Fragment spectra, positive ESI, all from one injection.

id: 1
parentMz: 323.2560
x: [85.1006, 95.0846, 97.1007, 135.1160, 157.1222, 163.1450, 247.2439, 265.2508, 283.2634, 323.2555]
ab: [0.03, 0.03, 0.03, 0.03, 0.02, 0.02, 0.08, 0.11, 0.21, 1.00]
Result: Best ion formula, uncertain: C18H36NaO3+. Estimated probability 0.85. Observed at 6.4 min.
Peak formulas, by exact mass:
85.1006 C6H13+
95.0846 C7H11+
97.1007 C7H13+
135.1160 C10H15+
157.1222 C9H17O2+
265.2508 C16H34NaO+ loss of C2H2O2
283.2634 C18H35O2+ loss of HNaO
323.2555 C18H36NaO3+ precursor

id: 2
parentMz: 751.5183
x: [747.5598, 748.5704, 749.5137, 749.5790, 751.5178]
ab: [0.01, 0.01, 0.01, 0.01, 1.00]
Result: Best ion formula, uncertain: C37H76NaO13+. Another ion of the same compound would help confirm this. Observed at 6.5 min.

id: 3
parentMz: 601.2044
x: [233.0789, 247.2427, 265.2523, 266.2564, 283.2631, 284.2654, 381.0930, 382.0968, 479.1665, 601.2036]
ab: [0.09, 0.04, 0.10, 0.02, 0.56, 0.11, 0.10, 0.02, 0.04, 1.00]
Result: Best ion formula, uncertain: C32H34NaO10+. This scan alone may not settle the call. Observed at 6.4 min.

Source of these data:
Species: Homo sapiens
Acquired on: maXis
Material: feces
Data set: Danone fermentation study
Repository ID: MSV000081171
